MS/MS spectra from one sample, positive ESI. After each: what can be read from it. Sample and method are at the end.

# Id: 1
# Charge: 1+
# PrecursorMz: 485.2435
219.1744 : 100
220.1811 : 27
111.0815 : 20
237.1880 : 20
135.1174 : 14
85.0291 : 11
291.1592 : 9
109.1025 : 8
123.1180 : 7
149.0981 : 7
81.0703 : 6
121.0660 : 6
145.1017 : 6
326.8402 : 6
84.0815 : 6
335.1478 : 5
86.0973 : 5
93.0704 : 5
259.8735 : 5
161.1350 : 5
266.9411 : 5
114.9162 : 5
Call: Small ions: 145.1017 C11H13+, 135.1174 C10H15+, 123.1180 C9H15+, 121.0660 C8H9O+, 111.0815 C7H11O+, 86.0973 C5H12N+, 85.0291 C4H5O2+, 84.0815 C5H10N+, 81.0703 C6H9+. Formula: undetermined. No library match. RT = 188 s

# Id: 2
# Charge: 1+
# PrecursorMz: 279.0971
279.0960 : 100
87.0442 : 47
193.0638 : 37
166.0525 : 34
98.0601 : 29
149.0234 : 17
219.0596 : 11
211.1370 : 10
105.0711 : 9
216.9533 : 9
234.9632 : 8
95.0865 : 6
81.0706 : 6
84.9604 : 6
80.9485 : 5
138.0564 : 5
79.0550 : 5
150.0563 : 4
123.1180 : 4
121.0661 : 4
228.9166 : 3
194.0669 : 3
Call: Small ions: 105.0711 C8H9+, 95.0865 C7H11+, 87.0442 C4H7O2+, 81.0706 C6H9+, 79.0550 C6H7+. Formula: undetermined. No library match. RT = 185 s

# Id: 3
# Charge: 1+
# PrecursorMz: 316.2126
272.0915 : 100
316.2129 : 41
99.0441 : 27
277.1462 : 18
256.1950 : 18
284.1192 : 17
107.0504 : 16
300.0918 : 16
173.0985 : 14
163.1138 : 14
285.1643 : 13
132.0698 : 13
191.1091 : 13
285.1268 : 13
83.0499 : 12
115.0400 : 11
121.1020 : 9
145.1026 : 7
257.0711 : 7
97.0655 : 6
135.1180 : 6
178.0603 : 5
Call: Tentative composition C16H30NO5+. A better scan would help confirm this. Much of the strong signal is not assigned to this ion. RT = 193 s

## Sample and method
Species: Zea mays
Instrument: Q-Exactive
Preparation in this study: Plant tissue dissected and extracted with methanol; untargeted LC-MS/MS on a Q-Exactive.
Treatment: untreated control
Extract: methanol
Material: corn plant tissue
Dataset: Corn-Bacillus Interaction V
Accession: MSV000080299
